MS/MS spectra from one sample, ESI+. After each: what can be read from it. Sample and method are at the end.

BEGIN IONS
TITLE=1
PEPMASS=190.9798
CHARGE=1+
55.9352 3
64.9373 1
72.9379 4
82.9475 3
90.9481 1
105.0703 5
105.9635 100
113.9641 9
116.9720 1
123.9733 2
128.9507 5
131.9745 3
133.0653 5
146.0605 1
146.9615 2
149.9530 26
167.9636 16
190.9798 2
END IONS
Reads as inorganic or metal-containing ion. (p = 0.80). Retention time: 12.8 min. Collision energy 40.

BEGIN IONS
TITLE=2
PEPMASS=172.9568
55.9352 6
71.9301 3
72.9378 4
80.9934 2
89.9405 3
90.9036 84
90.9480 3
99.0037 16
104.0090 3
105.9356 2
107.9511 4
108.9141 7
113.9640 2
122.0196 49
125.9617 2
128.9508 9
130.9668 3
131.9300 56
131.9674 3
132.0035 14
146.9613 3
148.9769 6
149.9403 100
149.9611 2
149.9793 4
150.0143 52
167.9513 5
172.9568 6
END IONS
Reads as inorganic or metal-containing ion. (p = 0.80) The spectrum may be mixed. Retention time: 12.8 min. Collision energy 40.

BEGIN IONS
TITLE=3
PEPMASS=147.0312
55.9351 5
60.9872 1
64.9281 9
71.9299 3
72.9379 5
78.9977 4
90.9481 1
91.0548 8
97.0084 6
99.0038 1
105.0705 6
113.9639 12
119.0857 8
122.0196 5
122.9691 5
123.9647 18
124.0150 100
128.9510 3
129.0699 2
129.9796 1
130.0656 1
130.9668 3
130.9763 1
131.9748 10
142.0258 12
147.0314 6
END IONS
Unassigned. Retention time: 12.8 min. Collision energy 40.

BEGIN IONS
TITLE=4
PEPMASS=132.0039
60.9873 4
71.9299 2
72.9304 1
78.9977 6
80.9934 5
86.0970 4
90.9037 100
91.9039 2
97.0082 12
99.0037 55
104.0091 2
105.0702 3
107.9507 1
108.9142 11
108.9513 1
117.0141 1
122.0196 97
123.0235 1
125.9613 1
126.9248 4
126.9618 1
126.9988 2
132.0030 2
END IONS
Probably not a sample metabolite as such: magnesium adduct ion, MgC4H5O2Na+. (p = 0.51) The spectrum may be mixed. Retention time: 12.8 min. Collision energy 40.

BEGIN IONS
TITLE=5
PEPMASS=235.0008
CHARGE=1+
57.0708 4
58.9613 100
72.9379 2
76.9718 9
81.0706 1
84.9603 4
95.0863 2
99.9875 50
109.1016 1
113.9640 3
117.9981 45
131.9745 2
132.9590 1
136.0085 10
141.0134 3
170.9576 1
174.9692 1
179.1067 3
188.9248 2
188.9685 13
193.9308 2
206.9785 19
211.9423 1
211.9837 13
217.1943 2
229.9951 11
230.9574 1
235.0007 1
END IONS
Reads as inorganic or metal-containing ion. (p = 0.80). Retention time: 12.9 min. Collision energy 40.

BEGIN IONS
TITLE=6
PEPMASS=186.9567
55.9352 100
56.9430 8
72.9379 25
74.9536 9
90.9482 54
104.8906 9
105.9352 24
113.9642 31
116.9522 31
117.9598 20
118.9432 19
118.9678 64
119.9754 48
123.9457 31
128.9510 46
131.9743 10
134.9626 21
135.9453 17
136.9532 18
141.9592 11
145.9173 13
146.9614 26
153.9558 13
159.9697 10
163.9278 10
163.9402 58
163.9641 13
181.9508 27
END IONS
Reads as inorganic or metal-containing ion. (p = 0.80). Retention time: 12.9 min. Collision energy 40.

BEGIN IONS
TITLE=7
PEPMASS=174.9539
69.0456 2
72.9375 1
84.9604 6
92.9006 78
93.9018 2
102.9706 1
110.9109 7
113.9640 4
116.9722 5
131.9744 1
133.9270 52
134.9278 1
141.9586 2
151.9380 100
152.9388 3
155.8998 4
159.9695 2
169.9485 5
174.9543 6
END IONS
Reads as inorganic or metal-containing ion. (p = 0.80). Retention time: 12.8 min. Collision energy 40.

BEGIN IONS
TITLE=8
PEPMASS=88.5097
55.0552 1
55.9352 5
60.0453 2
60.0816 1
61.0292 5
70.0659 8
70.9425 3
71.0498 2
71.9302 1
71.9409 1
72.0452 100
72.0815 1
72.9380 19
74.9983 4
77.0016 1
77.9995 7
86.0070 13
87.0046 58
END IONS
Not annotated. The spectrum may be mixed. Retention time: 13.0 min. Collision energy 40.

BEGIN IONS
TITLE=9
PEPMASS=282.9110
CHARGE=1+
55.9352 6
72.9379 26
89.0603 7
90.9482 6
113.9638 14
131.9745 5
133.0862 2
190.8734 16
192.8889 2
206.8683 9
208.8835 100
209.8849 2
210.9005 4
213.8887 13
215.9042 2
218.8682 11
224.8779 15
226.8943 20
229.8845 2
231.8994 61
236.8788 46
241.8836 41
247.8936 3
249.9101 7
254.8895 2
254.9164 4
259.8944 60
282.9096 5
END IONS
Reads as inorganic or metal-containing ion. (p = 0.80). Retention time: 12.8 min. Collision energy 40.

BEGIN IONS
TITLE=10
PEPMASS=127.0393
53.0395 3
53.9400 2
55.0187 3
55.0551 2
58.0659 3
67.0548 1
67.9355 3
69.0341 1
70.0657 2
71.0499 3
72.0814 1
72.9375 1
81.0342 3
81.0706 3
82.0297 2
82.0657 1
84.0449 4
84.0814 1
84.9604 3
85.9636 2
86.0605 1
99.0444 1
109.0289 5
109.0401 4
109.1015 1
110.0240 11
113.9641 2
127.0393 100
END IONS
Neutral losses: H2O to 109.0289, C2H2O3 to 53.0395. Small ions: 109.0289 C6H5O2+, 99.0444 C5H7O2+, 82.0297 C4H4NO+, 81.0342 C5H5O+, 71.0499 C4H7O+, 69.0341 C4H5O+, 67.0548 C5H7+, 55.0551 C4H7+, 55.0187 C3H3O+, 53.0395 C4H5+. The spectrum may be mixed. Retention time: 13.0 min. Collision energy 40.

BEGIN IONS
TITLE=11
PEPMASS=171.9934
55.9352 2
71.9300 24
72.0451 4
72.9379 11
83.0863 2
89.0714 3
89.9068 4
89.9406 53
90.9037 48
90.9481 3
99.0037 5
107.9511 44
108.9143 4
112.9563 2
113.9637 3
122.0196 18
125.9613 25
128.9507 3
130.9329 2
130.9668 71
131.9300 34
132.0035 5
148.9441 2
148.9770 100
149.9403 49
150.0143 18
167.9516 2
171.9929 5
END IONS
Reads as inorganic or metal-containing ion. (p = 0.80). Retention time: 12.8 min. Collision energy 40.

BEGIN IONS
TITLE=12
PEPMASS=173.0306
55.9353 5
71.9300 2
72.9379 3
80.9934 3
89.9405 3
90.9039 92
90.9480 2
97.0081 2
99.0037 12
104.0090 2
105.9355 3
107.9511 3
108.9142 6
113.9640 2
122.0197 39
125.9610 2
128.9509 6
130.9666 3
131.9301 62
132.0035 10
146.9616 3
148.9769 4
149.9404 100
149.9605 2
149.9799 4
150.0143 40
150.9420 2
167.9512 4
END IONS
Reads as inorganic or metal-containing ion. (p = 0.80) The spectrum may be mixed. Retention time: 12.9 min. Collision energy 40.

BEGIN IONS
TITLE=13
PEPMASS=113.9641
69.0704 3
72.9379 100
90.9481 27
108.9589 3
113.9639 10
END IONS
Reads as inorganic or metal-containing ion. (p = 0.80). Retention time: 12.8 min. Collision energy 40.

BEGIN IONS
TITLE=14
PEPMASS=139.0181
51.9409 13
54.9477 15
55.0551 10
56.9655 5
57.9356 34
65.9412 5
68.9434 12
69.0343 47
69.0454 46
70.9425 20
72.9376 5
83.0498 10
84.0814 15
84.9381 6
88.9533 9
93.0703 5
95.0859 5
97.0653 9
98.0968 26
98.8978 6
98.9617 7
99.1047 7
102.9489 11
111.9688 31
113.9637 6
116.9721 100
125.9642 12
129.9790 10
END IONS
Small ions: 55.0551 C4H7+. The spectrum may be mixed. Retention time: 12.8 min. Collision energy 40.

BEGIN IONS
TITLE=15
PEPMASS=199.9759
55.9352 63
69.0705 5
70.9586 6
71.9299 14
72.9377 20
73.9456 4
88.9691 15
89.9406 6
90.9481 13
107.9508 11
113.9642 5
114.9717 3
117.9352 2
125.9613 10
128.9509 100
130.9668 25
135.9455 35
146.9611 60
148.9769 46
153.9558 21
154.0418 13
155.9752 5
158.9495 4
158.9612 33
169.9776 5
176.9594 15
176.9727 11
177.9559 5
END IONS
Reads as inorganic or metal-containing ion. (p = 0.80) The spectrum may be mixed. Retention time: 12.9 min. Collision energy 40.

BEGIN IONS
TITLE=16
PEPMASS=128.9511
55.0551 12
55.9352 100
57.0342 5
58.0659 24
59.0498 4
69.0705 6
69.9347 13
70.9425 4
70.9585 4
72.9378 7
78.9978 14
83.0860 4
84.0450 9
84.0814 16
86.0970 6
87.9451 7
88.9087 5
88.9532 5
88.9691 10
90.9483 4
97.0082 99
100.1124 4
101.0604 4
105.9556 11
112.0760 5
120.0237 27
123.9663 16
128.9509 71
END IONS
Unassigned. Retention time: 12.9 min. Collision energy 40.

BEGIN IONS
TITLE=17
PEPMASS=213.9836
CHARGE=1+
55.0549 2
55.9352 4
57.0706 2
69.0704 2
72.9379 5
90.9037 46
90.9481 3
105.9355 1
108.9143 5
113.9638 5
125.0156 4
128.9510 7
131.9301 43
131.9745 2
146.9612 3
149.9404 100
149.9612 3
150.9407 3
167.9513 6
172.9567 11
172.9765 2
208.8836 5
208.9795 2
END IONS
Reads as inorganic or metal-containing ion. (p = 0.80). Retention time: 12.8 min. Collision energy 40.

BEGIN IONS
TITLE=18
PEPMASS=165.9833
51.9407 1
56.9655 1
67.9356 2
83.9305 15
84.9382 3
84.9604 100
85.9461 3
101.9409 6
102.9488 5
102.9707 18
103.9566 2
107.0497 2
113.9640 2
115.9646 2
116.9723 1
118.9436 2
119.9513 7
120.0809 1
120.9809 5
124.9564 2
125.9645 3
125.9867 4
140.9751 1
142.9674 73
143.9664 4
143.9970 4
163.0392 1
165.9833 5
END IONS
Reads as inorganic or metal-containing ion. (p = 0.80). Retention time: 12.8 min. Collision energy 40.

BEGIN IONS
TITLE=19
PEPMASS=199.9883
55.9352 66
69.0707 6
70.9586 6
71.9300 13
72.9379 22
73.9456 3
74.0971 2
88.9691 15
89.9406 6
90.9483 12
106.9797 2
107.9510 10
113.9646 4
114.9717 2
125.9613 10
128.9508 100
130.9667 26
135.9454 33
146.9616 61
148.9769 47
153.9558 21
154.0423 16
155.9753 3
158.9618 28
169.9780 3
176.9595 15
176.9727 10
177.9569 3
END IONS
Reads as inorganic or metal-containing ion. (p = 0.80). Retention time: 12.8 min. Collision energy 40.

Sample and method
Organism: Mus musculus
Acquired on: ABI Sciex 5600 TripleTOF
Study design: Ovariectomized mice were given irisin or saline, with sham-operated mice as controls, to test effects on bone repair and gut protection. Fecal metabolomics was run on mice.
Treatment: ovariectomy plus saline injection
Material: Feces
Sample metadata: sample source: feces; chromatography: Reversed phase; ACQUITY UPLC BEH C18 (100 x 2.1mm,1.7um)
Project: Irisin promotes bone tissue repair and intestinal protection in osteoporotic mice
